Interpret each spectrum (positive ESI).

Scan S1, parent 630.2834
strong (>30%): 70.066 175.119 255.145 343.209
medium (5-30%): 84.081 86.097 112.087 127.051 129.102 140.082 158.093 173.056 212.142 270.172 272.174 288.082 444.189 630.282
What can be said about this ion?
Likely formula C24H39N9O11 ([M+H]+, ion C24H40N9O11+). This scan alone may not settle the call. Confidence 0.75. Observed at 117 s.
Peak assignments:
70.066 = C4H8N+
84.081 = C5H10N+
86.097 = C5H12N+
112.087 = C5H10N3+
127.051 = C5H7N2O2+
129.102 = C6H13N2O+
140.082 = C6H10N3O+
158.093 = C6H12N3O2+
173.056 = C6H9N2O4+
175.119 = C6H15N4O2+
270.172 = C15H20N5+
444.189 = C21H26N5O6+ loss of C3H14N4O5
630.282 = C24H40N9O11+ precursor

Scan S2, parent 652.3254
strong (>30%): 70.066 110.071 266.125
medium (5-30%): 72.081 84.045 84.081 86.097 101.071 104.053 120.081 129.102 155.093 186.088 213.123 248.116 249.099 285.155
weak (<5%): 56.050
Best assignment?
Fragments with one fitting formula: 155.093 C6H11N4O+, 129.102 C6H13N2O+, 120.081 C8H10N+, 110.071 C5H8N3+, 101.071 C4H9N2O+, 86.097 C5H12N+, 84.081 C5H10N+, 84.045 C4H6NO+, 72.081 C4H10N+, 70.066 C4H8N+. Often a marker: 110.071 (histidine immonium), 86.097 (leucine or isoleucine immonium), 84.081 (lysine or pipecolate immonium); isomers are possible. No formula scored well. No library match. Observed at 138 s.

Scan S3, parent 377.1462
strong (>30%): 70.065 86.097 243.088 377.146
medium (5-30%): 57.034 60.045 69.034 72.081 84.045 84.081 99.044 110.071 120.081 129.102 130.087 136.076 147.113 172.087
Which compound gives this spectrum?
Likely Riboflavin, Cc1cc2nc3c(=O)[nH]c(=O)nc-3n(CC(O)C(O)C(O)CO)c2cc1C (C17H20N4O6, [M+H]+). Confidence 0.87. Observed at 147 s.
Peak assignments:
57.034 = C3H5O+
60.045 = C2H6NO+
69.034 = C4H5O+
70.065 = C4H8N+
72.081 = C4H10N+
84.045 = C4H6NO+
84.081 = C5H10N+
86.097 = C5H12N+
99.044 = C5H7O2+
110.071 = C5H8N3+
120.081 = C8H10N+
129.102 = C6H13N2O+
130.087 = C6H12NO2+
136.076 = C8H10NO+
147.113 = C6H15N2O2+
172.087 = C10H10N3+
377.146 = C17H21N4O6+ precursor
Chance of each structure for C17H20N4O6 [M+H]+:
Riboflavin, Cc1cc2nc3c(=O)[nH]c(=O)nc-3n(CC(O)C(O)C(O)CO)c2cc1C 0.87
none of these 0.13

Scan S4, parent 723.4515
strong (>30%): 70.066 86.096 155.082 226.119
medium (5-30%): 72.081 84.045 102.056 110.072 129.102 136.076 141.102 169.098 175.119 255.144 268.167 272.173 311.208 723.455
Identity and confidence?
Tentative composition C33H59N10O8+. Confidence 0.67. Observed at 151 s.
Peak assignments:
70.066 = C4H8N+
72.081 = C4H10N+
84.045 = C4H6NO+
86.096 = C5H12N+
102.056 = C4H8NO2+
110.072 = C5H8N3+
129.102 = C6H13N2O+
136.076 = C8H10NO+
141.102 = C7H13N2O+
155.082 = C7H11N2O2+
169.098 = C8H13N2O2+
175.119 = C6H15N4O2+
226.119 = C10H16N3O3+
255.144 = C10H23O7+
272.173 = C11H22N5O3+
723.455 = C33H59N10O8+ precursor

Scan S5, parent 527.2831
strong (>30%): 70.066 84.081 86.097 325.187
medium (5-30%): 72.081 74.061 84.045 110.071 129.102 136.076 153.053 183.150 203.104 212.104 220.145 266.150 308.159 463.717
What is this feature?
Tentative composition C23H39N6O8+. This scan alone may not settle the call. Confidence 0.76. Observed at 126 s.
Peak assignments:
70.066 = C4H8N+
72.081 = C4H10N+
74.061 = C3H8NO+
84.045 = C4H6NO+
84.081 = C5H10N+
86.097 = C5H12N+
110.071 = C5H8N3+
129.102 = C6H13N2O+
136.076 = C8H10NO+
183.150 = C10H19N2O+
203.104 = C9H11N6+
212.104 = C9H14N3O3+
220.145 = C12H18N3O+
266.150 = C13H20N3O3+

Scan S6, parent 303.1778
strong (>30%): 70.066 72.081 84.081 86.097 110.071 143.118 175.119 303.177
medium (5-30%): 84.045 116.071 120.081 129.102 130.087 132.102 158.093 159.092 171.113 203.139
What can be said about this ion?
Tentative composition C11H23N6O4+. Confidence 0.55. Observed at 134 s.
Peak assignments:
70.066 = C4H8N+
72.081 = C4H10N+
84.045 = C4H6NO+
84.081 = C5H10N+
86.097 = C5H12N+
110.071 = C5H8N3+ loss of C6H15N3O4
116.071 = C5H10NO2+ loss of C6H13N5O2
120.081 = C8H10N+ loss of C3H13N5O4
129.102 = C6H13N2O+ loss of C5H10N4O3
130.087 = C6H12NO2+ loss of C5H11N5O2
132.102 = C6H14NO2+ loss of C5H9N5O2
143.118 = C7H15N2O+ loss of C4H8N4O3
158.093 = C6H12N3O2+ loss of C5H11N3O2
171.113 = C8H15N2O2+ loss of C3H8N4O2
175.119 = C6H15N4O2+ loss of C5H8N2O2
203.139 = C9H19N2O3+ loss of C2H4N4O
303.177 = C11H23N6O4+ precursor

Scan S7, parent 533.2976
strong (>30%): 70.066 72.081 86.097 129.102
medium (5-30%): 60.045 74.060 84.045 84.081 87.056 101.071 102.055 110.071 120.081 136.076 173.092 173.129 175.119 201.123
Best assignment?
Fragments with one fitting formula: 173.129 C8H17N2O2+, 173.092 C7H13N2O3+, 136.076 C8H10NO+, 129.102 C6H13N2O+, 120.081 C8H10N+, 110.071 C5H8N3+, 102.055 C4H8NO2+, 101.071 C4H9N2O+, 87.056 C3H7N2O+, 86.097 C5H12N+, 84.081 C5H10N+, 84.045 C4H6NO+, 74.060 C3H8NO+, 72.081 C4H10N+, 70.066 C4H8N+, 60.045 C2H6NO+. Often a marker: 136.076 (tyrosine immonium), 120.081 (phenylalanine immonium), 110.071 (histidine immonium); isomers are possible. Tentative formulas, best first: C27H41N4O7+ (score 0.17, explains 100%). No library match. Observed at 144 s.

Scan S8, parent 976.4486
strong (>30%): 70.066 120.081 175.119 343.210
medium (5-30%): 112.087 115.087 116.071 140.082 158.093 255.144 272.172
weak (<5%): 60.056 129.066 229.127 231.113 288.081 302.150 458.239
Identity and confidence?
Tentatively CC(N)C(=O)NCC(=O)NC(Cc1ccccc1)C(=O)NC(C)C(=O)NCC(=O)NC(CC(=O)O)C(=O)NC(CC(=O)O)C(=O)NC(C)C(=O)N1CCCC1C(=O)NC(CCCN=C(N)N)C(=O)O or a related isomer (C41H61N13O15, [M+H]+). Confidence 0.51. Observed at 128 s.
Peak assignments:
70.066 = C4H8N+
112.087 = C5H10N3+
115.087 = C5H11N2O+
116.071 = C5H10NO2+
120.081 = C8H10N+
129.066 = C5H9N2O2+
140.082 = C6H10N3O+
158.093 = C6H12N3O2+
175.119 = C6H15N4O2+
272.172 = C11H22N5O3+
Chance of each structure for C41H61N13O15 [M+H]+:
CC(N)C(=O)NCC(=O)NC(Cc1ccccc1)C(=O)NC(C)C(=O)NCC(=O)NC(CC(=O)O)C(=O)NC(CC(=O)O)C(=O)NC(C)C(=O)N1CCCC1C(=O)NC(CCCN=C(N)N)C(=O)O 0.29
none of these 0.71

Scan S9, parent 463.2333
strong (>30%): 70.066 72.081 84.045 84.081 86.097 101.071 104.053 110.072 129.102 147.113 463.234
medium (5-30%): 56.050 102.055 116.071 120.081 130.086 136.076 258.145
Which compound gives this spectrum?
Fragments with one fitting formula: 147.113 C6H15N2O2+, 136.076 C8H10NO+, 130.086 C6H12NO2+, 129.102 C6H13N2O+, 120.081 C8H10N+, 116.071 C5H10NO2+, 110.072 C5H8N3+, 102.055 C4H8NO2+, 101.071 C4H9N2O+, 86.097 C5H12N+, 84.081 C5H10N+, 84.045 C4H6NO+, 72.081 C4H10N+, 70.066 C4H8N+, 56.050 C3H6N+. Often a marker: 136.076 (tyrosine immonium), 120.081 (phenylalanine immonium), 110.072 (histidine immonium); isomers are possible. Tentative formulas, best first: C18H35N6O6S+ (score 0.21, explains 100%). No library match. Observed at 138 s.

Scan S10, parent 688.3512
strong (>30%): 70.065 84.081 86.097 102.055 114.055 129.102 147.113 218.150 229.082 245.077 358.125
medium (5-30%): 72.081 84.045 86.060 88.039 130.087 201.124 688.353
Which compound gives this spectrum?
Tentative composition C29H50N7O12+. Confidence 0.62. Observed at 129 s.
Peak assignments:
70.065 = C4H8N+
72.081 = C4H10N+
84.045 = C4H6NO+
84.081 = C5H10N+
86.060 = C4H8NO+
86.097 = C5H12N+
88.039 = C3H6NO2+
102.055 = C4H8NO2+
114.055 = C5H8NO2+
129.102 = C6H13N2O+
130.087 = C6H12NO2+
147.113 = C6H15N2O2+
201.124 = C9H17N2O3+
218.150 = C9H20N3O3+
229.082 = C9H13N2O5+
245.077 = C9H13N2O6+
688.353 = C29H50N7O12+ precursor

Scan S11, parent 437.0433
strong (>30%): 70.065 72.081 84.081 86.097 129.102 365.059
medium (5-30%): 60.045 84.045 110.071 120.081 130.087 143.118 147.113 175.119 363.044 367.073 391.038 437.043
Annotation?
Precursor loses CH2O2 to 391.038. Fragments with one fitting formula: 147.113 C6H15N2O2+, 143.118 C7H15N2O+, 130.087 C6H12NO2+, 129.102 C6H13N2O+, 120.081 C8H10N+, 110.071 C5H8N3+, 86.097 C5H12N+, 84.081 C5H10N+, 84.045 C4H6NO+, 72.081 C4H10N+, 70.065 C4H8N+, 60.045 C2H6NO+. Often a marker: 120.081 (phenylalanine immonium), 110.071 (histidine immonium), 86.097 (leucine or isoleucine immonium); isomers are possible. Tentative formulas, best first: C13H17N4O9S2+ (score 0.24, explains 96%). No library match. Observed at 141 s.

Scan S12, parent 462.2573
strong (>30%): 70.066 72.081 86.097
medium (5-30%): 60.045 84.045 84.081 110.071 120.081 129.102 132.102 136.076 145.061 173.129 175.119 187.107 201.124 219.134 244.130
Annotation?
Fragments with one fitting formula: 173.129 C8H17N2O2+, 145.061 C5H9N2O3+, 136.076 C8H10NO+, 132.102 C6H14NO2+, 129.102 C6H13N2O+, 120.081 C8H10N+, 110.071 C5H8N3+, 86.097 C5H12N+, 84.081 C5H10N+, 84.045 C4H6NO+, 72.081 C4H10N+, 70.066 C4H8N+, 60.045 C2H6NO+. Often a marker: 110.071 (histidine immonium), 86.097 (leucine or isoleucine immonium), 84.081 (lysine or pipecolate immonium); isomers are possible. No formula scored well. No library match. Observed at 150 s.

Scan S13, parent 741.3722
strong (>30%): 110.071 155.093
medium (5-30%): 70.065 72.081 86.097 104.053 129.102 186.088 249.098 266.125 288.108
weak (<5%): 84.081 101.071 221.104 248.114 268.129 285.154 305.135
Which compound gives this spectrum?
Likely formula C31H52N10O9S ([M+H]+, ion C31H53N10O9S+). Class: Carboxylic acids and derivatives. Confidence 0.80. Observed at 139 s.
Peak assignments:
70.065 = C4H8N+
72.081 = C4H10N+
84.081 = C5H10N+
86.097 = C5H12N+
104.053 = C4H10NS+
110.071 = C5H8N3+
129.102 = C6H13N2O+
155.093 = C6H11N4O+
186.088 = C7H12N3O3+
266.125 = C11H16N5O3+

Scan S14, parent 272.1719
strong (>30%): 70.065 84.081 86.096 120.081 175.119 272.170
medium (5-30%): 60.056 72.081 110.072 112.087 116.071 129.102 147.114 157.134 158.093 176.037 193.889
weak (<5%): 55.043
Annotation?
Tentative formulas, best first: C11H22N5O3+ (score 0.76, explains 90%). Top candidate: [M+H]+ of C11H21N5O3. Assuming C11H22N5O3+: fragments: 175.119 C6H15N4O2+, 158.093 C6H12N3O2+, 157.134 C8H17N2O+, 147.114 C6H15N2O2+, 129.102 C6H13N2O+, 120.081 C8H10N+, 116.071 C5H10NO2+, 112.087 C5H10N3+, 110.072 C5H8N3+, 86.096 C5H12N+, 84.081 C5H10N+, 72.081 C4H10N+, 70.065 C4H8N+. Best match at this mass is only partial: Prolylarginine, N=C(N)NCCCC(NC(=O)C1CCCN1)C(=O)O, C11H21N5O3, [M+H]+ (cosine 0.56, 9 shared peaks). Observed at 108 s.

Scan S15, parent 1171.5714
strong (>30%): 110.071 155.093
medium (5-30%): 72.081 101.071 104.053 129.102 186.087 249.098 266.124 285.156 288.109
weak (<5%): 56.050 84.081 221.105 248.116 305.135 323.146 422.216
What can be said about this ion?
Fragments with one fitting formula: 155.093 C6H11N4O+, 129.102 C6H13N2O+, 110.071 C5H8N3+, 101.071 C4H9N2O+, 72.081 C4H10N+. Often a marker: 110.071 (histidine immonium); isomers are possible. No formula scored well. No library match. Observed at 137 s.

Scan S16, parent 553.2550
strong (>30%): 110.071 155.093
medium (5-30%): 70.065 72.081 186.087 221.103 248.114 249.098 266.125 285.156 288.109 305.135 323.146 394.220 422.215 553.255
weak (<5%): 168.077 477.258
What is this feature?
Tentative composition C23H37N8O6S+. Confidence 0.83. Observed at 135 s.
Peak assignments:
70.065 = C4H8N+
72.081 = C4H10N+
110.071 = C5H8N3+
155.093 = C6H11N4O+
168.077 = C7H10N3O2+
186.087 = C7H12N3O3+
249.098 = C11H13N4O3+
266.125 = C11H16N5O3+
285.156 = C12H21N4O4+
394.220 = C17H28N7O4+ loss of C6H9NO2S
422.215 = C18H28N7O5+ loss of C5H9NOS
477.258 = C21H33N8O5+ loss of C2H4OS
553.255 = C23H37N8O6S+ precursor

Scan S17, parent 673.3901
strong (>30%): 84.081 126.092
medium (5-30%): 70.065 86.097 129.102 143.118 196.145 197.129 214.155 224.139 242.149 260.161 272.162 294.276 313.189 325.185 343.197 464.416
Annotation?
Likely formula C16H27N3O4 ([2M+Na]+, ion C32H54N6NaO8+). Another ion of the same compound would help confirm this. Confidence 0.71. Observed at 121 s.
Peak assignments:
70.065 = C4H8N+
84.081 = C5H10N+
86.097 = C5H12N+
126.092 = C7H12NO+
129.102 = C6H13N2O+
143.118 = C7H15N2O+
196.145 = C10H18N3O+
197.129 = C10H17N2O2+
214.155 = C10H20N3O2+
260.161 = C11H22N3O4+
294.276 = C17H37NNaO+
313.189 = C17H26N2NaO2+

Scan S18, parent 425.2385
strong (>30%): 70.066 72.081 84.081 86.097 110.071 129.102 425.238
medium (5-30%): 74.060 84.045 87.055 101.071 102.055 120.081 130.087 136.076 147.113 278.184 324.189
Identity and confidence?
Tentative composition C18H34N4NaO6+. Confidence 0.53. Observed at 145 s.
Peak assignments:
70.066 = C4H8N+
72.081 = C4H10N+
74.060 = C3H8NO+
84.045 = C4H6NO+
84.081 = C5H10N+
86.097 = C5H12N+
87.055 = C3H7N2O+
101.071 = C4H9N2O+
102.055 = C4H8NO2+
110.071 = C5H8N3+
120.081 = C8H10N+
129.102 = C6H13N2O+
130.087 = C6H12NO2+
136.076 = C8H10NO+
147.113 = C6H15N2O2+
278.184 = C13H25N3NaO2+ loss of C5H9NO4
324.189 = C14H27N3NaO4+ loss of C4H7NO2
425.238 = C18H34N4NaO6+ precursor

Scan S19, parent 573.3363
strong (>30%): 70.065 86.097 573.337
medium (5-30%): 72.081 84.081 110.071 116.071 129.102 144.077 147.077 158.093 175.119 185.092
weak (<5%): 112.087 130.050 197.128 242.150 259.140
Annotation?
Tentative composition C24H45N8O8+. Confidence 0.64. Observed at 127 s.
Peak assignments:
70.065 = C4H8N+
72.081 = C4H10N+
84.081 = C5H10N+
86.097 = C5H12N+
110.071 = C5H8N3+
112.087 = C5H10N3+
116.071 = C5H10NO2+
129.102 = C6H13N2O+
130.050 = C5H8NO3+
144.077 = C5H10N3O2+
147.077 = C5H11N2O3+
158.093 = C6H12N3O2+
175.119 = C6H15N4O2+
185.092 = C8H13N2O3+
197.128 = C10H17N2O2+
242.150 = C11H20N3O3+
259.140 = C10H19N4O4+
573.337 = C24H45N8O8+ precursor

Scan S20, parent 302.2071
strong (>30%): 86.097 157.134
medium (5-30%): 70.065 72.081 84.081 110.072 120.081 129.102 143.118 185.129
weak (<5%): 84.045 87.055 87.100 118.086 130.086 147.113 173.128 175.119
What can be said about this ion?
Tentatively Ala-Ile-Val, CCC(C)C(NC(=O)C(C)N)C(=O)NC(C(=O)O)C(C)C or a related isomer (C14H27N3O4, [M+H]+). Confidence 0.55. Observed at 127 s.
Peak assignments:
70.065 = C4H8N+
72.081 = C4H10N+
84.045 = C4H6NO+
84.081 = C5H10N+
86.097 = C5H12N+
110.072 = C5H8N3+ loss of C9H20O4
118.086 = C5H12NO2+ loss of C9H16N2O2
120.081 = C8H10N+ loss of C6H18N2O4
129.102 = C6H13N2O+ loss of C8H15NO3
143.118 = C7H15N2O+ loss of C7H13NO3
147.113 = C6H15N2O2+ loss of C8H13NO2
157.134 = C8H17N2O+ loss of C6H11NO3
173.128 = C8H17N2O2+ loss of C6H11NO2
185.129 = C9H17N2O2+ loss of C5H11NO2
Chance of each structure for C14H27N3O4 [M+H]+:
Ala-Ile-Val, CCC(C)C(NC(=O)C(C)N)C(=O)NC(C(=O)O)C(C)C 0.55
Ala-Leu-Val, CC(C)CC(NC(=O)C(C)N)C(=O)NC(C(=O)O)C(C)C 0.06
none of these 0.39

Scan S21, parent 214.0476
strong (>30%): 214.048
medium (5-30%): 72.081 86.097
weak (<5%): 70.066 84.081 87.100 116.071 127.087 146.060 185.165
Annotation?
Tentative composition C10H9NNaO3+. The call may need more than this one scan. Observed at 140 s.

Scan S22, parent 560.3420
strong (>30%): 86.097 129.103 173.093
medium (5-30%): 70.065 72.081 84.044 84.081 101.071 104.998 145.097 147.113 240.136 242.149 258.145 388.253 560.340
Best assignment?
Likely formula C24H45N7O8 ([M+H]+, ion C24H46N7O8+). Confidence 0.89. Observed at 111 s.
Peak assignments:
70.065 = C4H8N+
72.081 = C4H10N+
84.044 = C4H6NO+
84.081 = C5H10N+
86.097 = C5H12N+
101.071 = C4H9N2O+
129.103 = C6H13N2O+
145.097 = C6H13N2O2+
147.113 = C6H15N2O2+
173.093 = C7H13N2O3+
242.149 = C11H20N3O3+
258.145 = C11H20N3O4+
388.253 = C12H34N7O7+ loss of C12H12O
560.340 = C24H46N7O8+ precursor

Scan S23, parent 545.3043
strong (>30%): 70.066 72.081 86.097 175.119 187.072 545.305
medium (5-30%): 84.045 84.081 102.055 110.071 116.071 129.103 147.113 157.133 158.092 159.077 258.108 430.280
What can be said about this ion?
Likely formula C22H40N8O8 ([M+H]+, ion C22H41N8O8+). Confidence 0.72. Observed at 152 s.
Peak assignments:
70.066 = C4H8N+
72.081 = C4H10N+
84.045 = C4H6NO+
84.081 = C5H10N+
86.097 = C5H12N+
102.055 = C4H8NO2+
110.071 = C5H8N3+
116.071 = C5H10NO2+
129.103 = C6H13N2O+
147.113 = C6H15N2O2+
157.133 = C8H17N2O+
158.092 = C6H12N3O2+
159.077 = C6H11N2O3+
175.119 = C6H15N4O2+
187.072 = C7H11N2O4+
258.108 = C10H16N3O5+
545.305 = C22H41N8O8+ precursor

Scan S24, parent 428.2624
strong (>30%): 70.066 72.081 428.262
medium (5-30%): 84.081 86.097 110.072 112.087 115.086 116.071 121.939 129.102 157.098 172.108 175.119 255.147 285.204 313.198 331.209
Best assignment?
Likely formula C18H33N7O5 ([M+H]+, ion C18H34N7O5+). Confidence 0.81. Observed at 109 s.
Peak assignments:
70.066 = C4H8N+
72.081 = C4H10N+
84.081 = C5H10N+
86.097 = C5H12N+
110.072 = C5H8N3+
112.087 = C5H10N3+
115.086 = C5H11N2O+
116.071 = C5H10NO2+
129.102 = C6H13N2O+
157.098 = C7H13N2O2+
172.108 = C7H14N3O2+
175.119 = C6H15N4O2+
285.204 = C12H25N6O2+ loss of C6H9NO3
313.198 = C13H25N6O3+ loss of C5H9NO2
331.209 = C13H27N6O4+ loss of C5H7NO
428.262 = C18H34N7O5+ precursor
Chance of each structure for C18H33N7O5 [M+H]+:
CC(C)C(N)C(=O)NCC(=O)NC(CCCNC(=N)N)C(=O)N1CCCC1C(=O)O (in silico) 0.10
none of these 0.90

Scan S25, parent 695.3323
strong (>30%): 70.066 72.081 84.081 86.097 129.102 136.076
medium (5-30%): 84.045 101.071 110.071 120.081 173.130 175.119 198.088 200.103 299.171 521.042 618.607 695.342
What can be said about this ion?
Tentative composition C28H48N8NaO11+. Another ion of the same compound would help confirm this. Confidence 0.58. Observed at 150 s.
Peak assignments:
70.066 = C4H8N+
72.081 = C4H10N+
84.045 = C4H6NO+
84.081 = C5H10N+
86.097 = C5H12N+
101.071 = C4H9N2O+
110.071 = C5H8N3+
120.081 = C8H10N+
129.102 = C6H13N2O+
136.076 = C8H10NO+
175.119 = C6H15N4O2+
198.088 = C8H12N3O3+
200.103 = C8H14N3O3+
695.342 = C28H48N8NaO11+ precursor

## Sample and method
Sample origin: Mus musculus
Mass spectrometer: Q Exactive
Extract: methanol-water (1:1)
Method: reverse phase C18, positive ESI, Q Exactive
Material: caecum
Dataset: ABX 3D Mouse Plates 1-16
Repository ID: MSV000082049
